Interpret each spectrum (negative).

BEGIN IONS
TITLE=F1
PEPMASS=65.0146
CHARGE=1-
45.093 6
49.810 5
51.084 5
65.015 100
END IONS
Tentative composition C3HN2-. A better scan would help confirm this. Eluted at 839 s. CE 77.

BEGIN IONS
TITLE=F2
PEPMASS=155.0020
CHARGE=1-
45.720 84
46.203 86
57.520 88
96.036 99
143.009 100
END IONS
Tentative composition C3H7O5S-. A better scan would help confirm this. Some main peaks are unassigned, so the spectrum may be mixed. Eluted at 840 s. CE 77.

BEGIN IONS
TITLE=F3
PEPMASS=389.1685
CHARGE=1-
87.057 3
88.040 10 C3H6NO2-
127.051 3
127.087 4 C6H11N2O-
128.036 18 C5H6NO3-
128.072 20 C6H10NO2-
145.099 9 C6H13N2O2-
155.083 5 C7H11N2O2-
171.078 10 C7H11N2O3-
172.061 4 C7H10NO4-
189.088 100 C7H13N2O4-
199.073 14 C8H11N2O4-
200.104 3
238.120 3
282.110 4 C12H16N3O5-
327.167 4
371.158 15 C15H23N4O7- (H2O lost)
389.169 17 C15H25N4O8- precursor
END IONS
[M-H]- of C15H26N4O8; probably alanyl-gamma-glutamyl-meso-diaminopimelic acid, CC(N)C(=O)NC(CCC(=O)NC(CCCC(N)C(=O)O)C(=O)O)C(=O)O or a near isomer. (p = 0.74). Eluted at 839 s. CE 77.
Ranked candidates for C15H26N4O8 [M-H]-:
  alanyl-gamma-glutamyl-meso-diaminopimelic acid, CC(N)C(=O)NC(CCC(=O)NC(CCCC(N)C(=O)O)C(=O)O)C(=O)O 0.74
  CC(N)C(=O)NC(CCC(=O)O)C(=O)NC(CCCC(N)C(=O)O)C(=O)O 0.05
  not listed 0.21

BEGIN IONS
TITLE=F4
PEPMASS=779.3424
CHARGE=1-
144.971 16
155.083 15 C7H11N2O2-
189.089 100
371.156 38
389.168 68
749.309 16 C29H47N7O16-•
END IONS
Tentative composition C30H51N8O16-. (p = 0.65). Eluted at 839 s. CE 77.

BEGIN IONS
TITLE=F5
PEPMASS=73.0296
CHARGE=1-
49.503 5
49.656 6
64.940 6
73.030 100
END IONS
The ion is C3H5O2-. A better scan would help confirm this. Eluted at 841 s. CE 77.

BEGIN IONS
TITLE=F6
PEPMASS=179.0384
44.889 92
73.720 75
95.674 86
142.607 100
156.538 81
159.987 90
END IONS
Tentative composition C6H11O4S-. A better scan would help confirm this. Some main peaks are unassigned, so the spectrum may be mixed. Eluted at 839 s. CE 77.

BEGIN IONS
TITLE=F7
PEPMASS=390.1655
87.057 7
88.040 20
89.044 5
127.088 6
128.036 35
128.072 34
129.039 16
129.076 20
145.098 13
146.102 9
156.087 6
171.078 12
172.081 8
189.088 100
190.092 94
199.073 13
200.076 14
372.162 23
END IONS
No confident match or formula. The spectrum may be mixed. Eluted at 841 s. CE 77.

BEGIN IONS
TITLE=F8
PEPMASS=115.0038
40.635 18
44.379 12
53.205 11
56.564 11
68.765 11
71.014 100 C3H3O2- (CO2 lost)
77.844 12
115.004 19 C4H3O4- precursor
END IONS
Likely formula C4H4O4 ([M-H]-, ion C4H3O4-). A better scan would help confirm this. (p = 0.91). Eluted at 842 s. CE 77.
Ranked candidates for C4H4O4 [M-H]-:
  Fumaric acid, O=C(O)C=CC(=O)O 0.37
  2-methyl-3-oxooxirane-2-carboxylic acid, CC1(C(=O)O)OC1=O 0.05
  3-hydroxy-4-oxobut-2-enoic acid, O=CC(O)=CC(=O)O 0.05
  not listed 0.53

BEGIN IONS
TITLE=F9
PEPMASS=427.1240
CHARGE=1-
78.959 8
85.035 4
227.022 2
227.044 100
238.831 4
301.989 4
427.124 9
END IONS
Candidate ion formulas, none certain: C13H24N4O10P- 0.83. Top candidate: [M-H]- of C13H25N4O10P. Under C13H24N4O10P-: fragments: 227.044 C5H12N2O6P-, 78.959 O3P-. Eluted at 840 s. CE 77.

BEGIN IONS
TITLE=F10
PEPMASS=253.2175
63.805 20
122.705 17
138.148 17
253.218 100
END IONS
The ion is C16H29O2-. A better scan would help confirm this. Eluted at 842 s. CE 77.

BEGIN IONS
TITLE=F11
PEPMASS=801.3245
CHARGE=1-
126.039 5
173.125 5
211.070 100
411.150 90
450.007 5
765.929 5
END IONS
Tentative composition C30H50N8NaO16-. Another ion of the same compound would help confirm this. (p = 0.79). Eluted at 840 s. CE 77.

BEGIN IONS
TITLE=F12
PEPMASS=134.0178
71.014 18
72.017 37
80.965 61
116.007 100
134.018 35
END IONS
The ion is C4H5O5-. What was isolated is the M+1 isotope of that ion. Eluted at 839 s. CE 77.

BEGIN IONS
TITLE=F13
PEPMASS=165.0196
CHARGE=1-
46.929 10
52.490 12
59.867 12
108.616 10
121.030 100 C7H5O2- (CO2 lost)
121.548 11
134.210 12
END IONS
Likely formula C8H6O4 ([M-H]-, ion C8H5O4-). A better scan would help confirm this. (p = 0.90). Eluted at 842 s. CE 77.

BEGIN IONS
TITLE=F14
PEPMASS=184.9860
54.684 8
54.975 8
78.959 100 O3P-
96.970 36 H2O4P- (C3H4O3 lost)
END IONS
Likely formula C3H7O7P ([M-H]-, ion C3H6O7P-). (p = 0.96). Eluted at 839 s. CE 77.
Ranked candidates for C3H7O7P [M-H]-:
  3-phosphoglyceric acid, O=C(O)C(O)COP(=O)(O)O 0.48
  2-phosphoglyceric acid, O=C(O)C(CO)OP(=O)(O)O 0.27
  not listed 0.25

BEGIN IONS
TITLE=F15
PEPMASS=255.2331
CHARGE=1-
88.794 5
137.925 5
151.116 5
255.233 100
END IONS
The ion is C16H31O2-. A better scan would help confirm this. Eluted at 840 s. CE 77.

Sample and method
Species: Escherichia coli
Instrument: Thermo Orbitrap Exploris 240
Strain: clinical isolate
Time: 2 h
Treatment: untreated growth control
Material: bacterial cell pellet
Dataset: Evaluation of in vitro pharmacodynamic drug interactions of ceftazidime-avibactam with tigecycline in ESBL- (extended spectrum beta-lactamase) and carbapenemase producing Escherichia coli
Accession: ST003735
